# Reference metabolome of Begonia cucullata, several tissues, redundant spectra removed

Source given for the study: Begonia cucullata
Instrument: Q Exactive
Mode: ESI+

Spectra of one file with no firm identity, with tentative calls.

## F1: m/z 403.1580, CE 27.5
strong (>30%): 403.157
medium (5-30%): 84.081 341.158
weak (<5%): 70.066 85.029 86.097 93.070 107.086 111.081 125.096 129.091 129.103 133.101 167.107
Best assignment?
By mass alone: 167.107 C10H15O2+, 133.101 C10H13+, 129.103 C6H13N2O+, 129.091 C7H13O2+, 125.096 C8H13O+, 111.081 C7H11O+, 107.086 C8H11+, 93.070 C7H9+, 85.029 C4H5O2+, 84.081 C5H10N+. Possible markers: 84.081 (lysine or pipecolate immonium).

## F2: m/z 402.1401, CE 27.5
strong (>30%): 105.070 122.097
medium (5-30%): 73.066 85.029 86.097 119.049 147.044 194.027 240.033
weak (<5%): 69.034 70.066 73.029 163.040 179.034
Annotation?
By mass alone: 122.097 C8H12N+, 105.070 C8H9+, 86.097 C5H12N+, 85.029 C4H5O2+.

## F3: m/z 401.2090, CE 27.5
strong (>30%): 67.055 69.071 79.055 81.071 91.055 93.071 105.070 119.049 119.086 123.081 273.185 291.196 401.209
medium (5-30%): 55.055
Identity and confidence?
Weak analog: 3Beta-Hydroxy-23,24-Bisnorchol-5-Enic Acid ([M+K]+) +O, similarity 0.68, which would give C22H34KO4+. Ranked ion formulas (unconfirmed): C20H34O6P+, score 0.38. By mass alone: 123.081 C8H11O+, 119.086 C9H11+, 105.070 C8H9+, 93.071 C7H9+, 91.055 C7H7+, 81.071 C6H9+, 79.055 C6H7+. Possible markers: 91.055 (benzyl or tropylium).

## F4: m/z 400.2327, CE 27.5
strong (>30%): 81.071 [C6H9+] 275.201 [C18H27O2+]
medium (5-30%): 67.055 [C5H7+] 79.055 [C6H7+] 91.055 [C7H7+] 93.070 [C7H9+] 95.086 [C7H11+] 105.070 [C8H9+] 107.086 [C8H11+] 119.086 [C9H11+] 121.102 [C9H13+] 147.117 [C11H15+] 165.128 [C11H17O+] 293.212 [C18H29O3+]
What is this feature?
C20H34NO7+; most likely C20H30O7 as [M+NH4]+. No structure assigned.

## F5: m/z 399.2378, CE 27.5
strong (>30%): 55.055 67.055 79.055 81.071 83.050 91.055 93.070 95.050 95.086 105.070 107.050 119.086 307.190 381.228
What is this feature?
Precursor loses H2O to 381.228. By mass alone: 119.086 C9H11+, 107.050 C7H7O+, 105.070 C8H9+, 95.086 C7H11+, 95.050 C6H7O+, 93.070 C7H9+, 91.055 C7H7+, 83.050 C5H7O+, 81.071 C6H9+, 79.055 C6H7+. Possible markers: 91.055 (benzyl or tropylium).

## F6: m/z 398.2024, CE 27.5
strong (>30%): 70.066 74.007 84.045 84.081 85.029 [C4H5O2+] 97.029 [C5H5O2+] 103.039 [C4H7O3+] 127.039 [C6H7O3+] 128.043 145.028 [C9H5O2+] 147.044 [C9H7O2+] 163.039 [C9H7O3+] 163.060 [C6H11O5+] 177.055 [C10H9O3+]
Which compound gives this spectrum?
Tentative composition C16H32NO10+.

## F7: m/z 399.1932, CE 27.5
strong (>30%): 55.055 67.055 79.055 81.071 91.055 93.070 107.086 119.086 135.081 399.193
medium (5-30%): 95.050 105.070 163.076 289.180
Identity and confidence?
By mass alone: 135.081 C9H11O+, 119.086 C9H11+, 107.086 C8H11+, 105.070 C8H9+, 95.050 C6H7O+, 93.070 C7H9+, 91.055 C7H7+. Possible markers: 91.055 (benzyl or tropylium).

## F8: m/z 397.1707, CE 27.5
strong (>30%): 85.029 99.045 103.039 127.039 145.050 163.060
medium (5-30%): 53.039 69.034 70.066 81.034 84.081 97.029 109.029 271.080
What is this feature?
By mass alone: 163.060 C6H11O5+, 127.039 C6H7O3+, 109.029 C6H5O2+, 103.039 C4H7O3+, 99.045 C5H7O2+, 97.029 C5H5O2+, 85.029 C4H5O2+, 84.081 C5H10N+, 81.034 C5H5O+. Possible markers: 163.060 (hexose oxonium), 84.081 (lysine or pipecolate immonium).

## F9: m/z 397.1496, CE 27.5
strong (>30%): 91.055 [C7H7+]
medium (5-30%): 69.034 [C4H5O+] 81.034 [C5H5O+] 85.029 [C4H5O2+] 99.045 [C5H7O2+] 103.039 [C4H7O3+] 109.029 [C6H5O2+] 127.039 [C6H7O3+]
weak (<5%): 65.039 105.070 137.060 145.050 187.060 [C8H11O5+] 199.075
What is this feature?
Composition C19H25O9+; not identified further.
Structure candidates, most likely first: CC(O)(CC(=O)O)CC(=O)OCC1OC(OCc2ccccc2)C(O)C(O)C1O as [M+H-H2O]+, p=0.30; CC(=O)OCC1OC(OCc2ccccc2)C(O)C(OC(C)=O)C1OC(C)=O as [M+H]+, p=0.12; something else, p=0.58

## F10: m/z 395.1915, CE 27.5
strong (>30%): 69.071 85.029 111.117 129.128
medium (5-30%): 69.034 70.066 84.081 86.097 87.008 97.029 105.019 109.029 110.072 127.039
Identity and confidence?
By mass alone: 129.128 C8H17O+, 127.039 C6H7O3+, 111.117 C8H15+, 110.072 C5H8N3+, 109.029 C6H5O2+, 105.019 C3H5O4+, 97.029 C5H5O2+, 87.008 C3H3O3+, 85.029 C4H5O2+, 84.081 C5H10N+. Possible markers: 110.072 (histidine immonium).

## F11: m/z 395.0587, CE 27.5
strong (>30%): 163.039 [C9H7O3+] 233.027 [C6H10NaO8+] 395.059 [C15H16NaO11+ (precursor)]
medium (5-30%): 135.044 [C8H7O2+] 145.029 [C9H5O2+] 185.021 [C9H6NaO3+]
weak (<5%): 79.055 89.039 107.049 117.034 [C8H5O+] 215.017 377.049
Identity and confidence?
Tentatively 2-O-caffeoylglucaric acid, O=C(C=Cc1ccc(O)c(O)c1)OC(C(=O)O)C(O)C(O)C(O)C(=O)O (C15H16O11, [M+Na]+). Likely class: Organooxygen compounds.
Structure candidates for C15H16O11 [M+Na]+, most likely first: 2-O-caffeoylglucaric acid, O=C(C=Cc1ccc(O)c(O)c1)OC(C(=O)O)C(O)C(O)C(O)C(=O)O, p=0.60; O=C(C=Cc1ccc(O)c(O)c1)OC(=O)C(O)C(O)C(O)C(O)C(=O)O, p=0.04; something else, p=0.36

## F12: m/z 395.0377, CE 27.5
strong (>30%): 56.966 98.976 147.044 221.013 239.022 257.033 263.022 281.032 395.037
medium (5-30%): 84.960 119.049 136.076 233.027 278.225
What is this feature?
By mass alone: 136.076 C8H10NO+, 119.049 C8H7O+. Possible markers: 136.076 (tyrosine immonium).

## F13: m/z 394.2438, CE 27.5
strong (>30%): 81.071 [C6H9+] 123.117 [C9H15+] 147.117 [C11H15+] 165.128 [C11H17O+]
medium (5-30%): 67.055 [C5H7+] 85.029 [C4H5O2+] 91.055 [C7H7+] 95.086 [C7H11+] 105.071 [C8H9+] 119.086 [C9H11+] 121.102 [C9H13+] 183.138 [C11H19O2+] 197.154 [C12H21O2+] 215.164 [C12H23O3+]
Identity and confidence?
Tentative composition C18H36NO8+.

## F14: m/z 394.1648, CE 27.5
strong (>30%): 69.071 [C5H9+] 116.017 [C4H6NOS+] 145.069 [C7H13OS+] 162.022 [C5H8NO3S+] 248.096 [C10H18NO4S+] 265.122 [C10H21N2O4S+]
medium (5-30%): 58.996 [C2H3S+] 84.045 [C4H6NO+] 86.991 [C3H3OS+] 129.066 [C5H9N2O2+] 130.050 [C5H8NO3+] 144.012 [C5H6NO2S+] 319.132 [C13H23N2O5S+ loss of C2H5NO2] 394.165 [C15H28N3O7S+ (precursor)]
Annotation?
Tentatively NC(CCC(=O)NC(CSCCCCCO)C(=O)NCC(=O)O)C(=O)O or a related isomer (C15H27N3O7S, [M+H]+). Likely class: Carboxylic acids and derivatives.
Structure candidates for C15H27N3O7S [M+H]+, most likely first: NC(CCC(=O)NC(CSCCCCCO)C(=O)NCC(=O)O)C(=O)O, p=0.11; CCCC(O)CSCC(NC(=O)CCC(N)C(=O)O)C(=O)NCC(=O)O, p=0.06; something else, p=0.83

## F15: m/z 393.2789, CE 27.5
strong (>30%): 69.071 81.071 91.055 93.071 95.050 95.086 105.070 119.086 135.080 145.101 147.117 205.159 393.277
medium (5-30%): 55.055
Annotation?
Ranked ion formulas (unconfirmed): C27H37O2+, score 0.78. Assuming C27H37O2+: peaks explained: 205.159 C14H21O+, 147.117 C11H15+, 145.101 C11H13+, 135.080 C9H11O+, 119.086 C9H11+, 105.070 C8H9+, 95.086 C7H11+, 95.050 C6H7O+, 93.071 C7H9+, 91.055 C7H7+, 81.071 C6H9+, 69.071 C5H9+, 55.055 C4H7+.

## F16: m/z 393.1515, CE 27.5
strong (>30%): 216.088 240.088 300.109 [C14H14N5O3+ loss of C2H7NO3] 393.152 [C16H21N6O6+ (precursor)]
medium (5-30%): 204.088 [C9H10N5O+] 225.064 230.104 246.098 375.141 [C16H19N6O5+ loss of H2O]
weak (<5%): 218.104 [C10H12N5O+] 226.072 247.042 268.083 361.126 [C15H17N6O5+ loss of CH4O]
What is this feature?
Tentatively COC(=O)NC(C(=O)OC)C(O)Cc1c(C)nc2n(C)c3nc[nH]c3c(=O)n12 (C16H20N6O6, [M+H]+). Likely class: Carboxylic acids and derivatives.
Structure candidates for C16H20N6O6 [M+H]+, most likely first: COC(=O)NC(C(=O)OC)C(O)Cc1c(C)nc2n(C)c3nc[nH]c3c(=O)n12, p=0.65; COC(=O)NC(CC(O)c1c(C)nc2n(C)c3nc[nH]c3c(=O)n12)C(=O)OC (in silico), p=0.03; something else, p=0.32

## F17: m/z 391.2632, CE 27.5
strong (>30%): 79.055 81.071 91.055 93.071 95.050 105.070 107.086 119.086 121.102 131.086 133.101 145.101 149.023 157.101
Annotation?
Ranked ion formulas (unconfirmed): C27H35O2+, score 0.86. Assuming C27H35O2+: main product ions: 157.101 C12H13+, 145.101 C11H13+, 133.101 C10H13+, 131.086 C10H11+, 121.102 C9H13+, 119.086 C9H11+, 107.086 C8H11+, 105.070 C8H9+, 95.050 C6H7O+, 93.071 C7H9+, 91.055 C7H7+, 81.071 C6H9+, 79.055 C6H7+.

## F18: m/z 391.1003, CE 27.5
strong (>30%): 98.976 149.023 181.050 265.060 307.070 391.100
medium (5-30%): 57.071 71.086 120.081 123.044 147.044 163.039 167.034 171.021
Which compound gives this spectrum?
By mass alone: 123.044 C7H7O2+, 120.081 C8H10N+, 71.086 C5H11+.

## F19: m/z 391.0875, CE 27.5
strong (>30%): 181.050 [C9H9O4+]
medium (5-30%): 65.039 [C5H5+]
weak (<5%): 67.055 70.066 82.042 84.081 85.029 97.066 110.037 125.060 138.032 149.024 [C8H5O3+] 153.055 171.066
Best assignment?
C15H19O12+; most likely C15H18O12 as [M+H]+. No structure assigned.
Structure candidates for C15H18O12 [M+H]+, most likely first: COc1cc(C(=O)OC(C(=O)O)C(O)C(O)C(O)C(=O)O)cc(OC)c1O (in silico), p=0.16; COc1cc(C(=O)O)cc(OC)c1OC(=O)C(O)C(O)C(O)C(O)C(=O)O (in silico), p=0.04; COC(=O)C(O)C(O)C(O)C(OC(=O)c1c(C)cc(O)c(O)c1O)C(=O)O, p=0.03; something else, p=0.77

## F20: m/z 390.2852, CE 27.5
strong (>30%): 55.055 [C4H7+] 67.055 [C5H7+] 69.071 [C5H9+] 70.066 79.055 [C6H7+] 81.071 [C6H9+] 91.055 [C7H7+] 93.071 [C7H9+] 95.086 [C7H11+] 107.086 [C8H11+] 119.086 [C9H11+] 275.201 [C18H27O2+] 307.228 [C19H31O3+ loss of CH9NO3] 328.321
What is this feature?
Tentative composition C20H40NO6+. The call may need more than this one scan.

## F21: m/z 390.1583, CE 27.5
strong (>30%): 122.027 [C3H8NO2S+] 145.101 [C11H13+]
medium (5-30%): 76.022 [C2H6NS+] 93.071 [C7H9+] 97.065 [C6H9O+] 105.070 [C8H9+] 107.086 [C8H11+] 121.101 [C9H13+] 143.070 [C7H11O3+] 187.112 [C13H15O+] 191.107 [C12H15O2+] 205.123 [C13H17O2+] 233.117 [C14H17O3+] 251.128 [C14H19O4+]
Which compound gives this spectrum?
Tentative composition C17H28NO7S+. Likely class: Carboxylic acids and derivatives.

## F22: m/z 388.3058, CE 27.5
strong (>30%): 53.040 67.055 [C5H7+] 79.055 [C6H7+] 81.071 [C6H9+] 93.071 [C7H9+] 95.086 [C7H11+] 105.070 [C8H9+] 107.086 [C8H11+] 117.070 [C9H9+] 119.086 [C9H11+] 121.101 [C9H13+] 133.086 133.101 [C10H13+] 320.911
Annotation?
Tentative composition C21H42NO5+. Likely class: Fatty Acyls.

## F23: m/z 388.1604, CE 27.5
strong (>30%): 70.066 [C4H8N+] 86.097 [C5H12N+] 147.044 [C9H7O2+]
medium (5-30%): 72.081 [C4H10N+] 84.045 [C4H6NO+] 84.081 [C5H10N+] 91.055 [C7H7+] 119.049 [C8H7O+] 120.081 [C8H10N+] 127.039 [C6H7O3+] 149.023 [C8H5O3+] 163.039 [C9H7O3+] 226.108 [C11H16NO4+] 226.152
Identity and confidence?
Tentative composition C17H26NO9+.

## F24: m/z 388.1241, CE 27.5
strong (>30%): 147.044 [C9H7O2+]
medium (5-30%): 70.066 72.082 84.081 86.097 91.055 [C7H7+] 119.049 [C8H7O+] 129.102 163.039 [C9H7O3+] 164.042 179.034 [C9H7O4+] 181.050 [C9H9O4+] 209.139
weak (<5%): 133.028 [C8H5O2+]
What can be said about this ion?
Tentative composition C16H22NO10+.

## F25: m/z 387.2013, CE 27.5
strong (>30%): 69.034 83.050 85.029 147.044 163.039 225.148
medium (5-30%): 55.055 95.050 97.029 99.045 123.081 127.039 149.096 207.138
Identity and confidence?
Precursor loses C6H10O5 to 225.148, C6H12O6 to 207.138. By mass alone: 149.096 C10H13O+, 127.039 C6H7O3+, 123.081 C8H11O+, 99.045 C5H7O2+, 97.029 C5H5O2+, 95.050 C6H7O+, 85.029 C4H5O2+, 83.050 C5H7O+.

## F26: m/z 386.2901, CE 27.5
strong (>30%): 69.070 [C5H9+] 81.071 [C6H9+] 105.070 [C8H9+] 107.086 [C8H11+] 109.102 [C8H13+] 119.086 [C9H11+] 121.102 [C9H13+] 137.825 174.102 291.195 349.994
Identity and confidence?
Composition C21H40NO5+; not identified further.

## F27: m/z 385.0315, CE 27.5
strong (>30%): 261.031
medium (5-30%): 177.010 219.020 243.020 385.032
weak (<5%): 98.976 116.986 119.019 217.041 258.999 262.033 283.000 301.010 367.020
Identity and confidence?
Ranked ion formulas (unconfirmed): C9H15N4O9P2+, score 0.14; C12H14N2NaO9S+, score 0.12.

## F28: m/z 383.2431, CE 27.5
strong (>30%): 67.055 [C5H7+] 69.071 [C5H9+] 79.055 [C6H7+] 81.071 [C6H9+] 91.055 [C7H7+] 93.070 [C7H9+] 105.070 [C8H9+] 273.185 [C18H25O2+] 291.196 [C18H27O3+ loss of C3H8O3] 365.232 [C21H33O5+ loss of H2O]
medium (5-30%): 55.055 [C4H7+] 95.086 [C7H11+] 107.086 [C8H11+] 119.086 [C9H11+]
What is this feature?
Tentative composition C21H35O6+.

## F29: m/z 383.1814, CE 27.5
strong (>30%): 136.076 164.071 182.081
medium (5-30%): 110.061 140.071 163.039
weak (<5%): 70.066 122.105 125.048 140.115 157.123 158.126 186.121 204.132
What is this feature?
Ranked ion formulas (unconfirmed): C18H27N2O7+, score 0.56. Assuming C18H27N2O7+: fragment formulas: 182.081 C9H12NO3+, 164.071 C9H10NO2+, 163.039 C9H7O3+, 157.123 C9H17O2+, 140.071 C7H10NO2+, 136.076 C8H10NO+, 110.061 C6H8NO+, 70.066 C4H8N+.
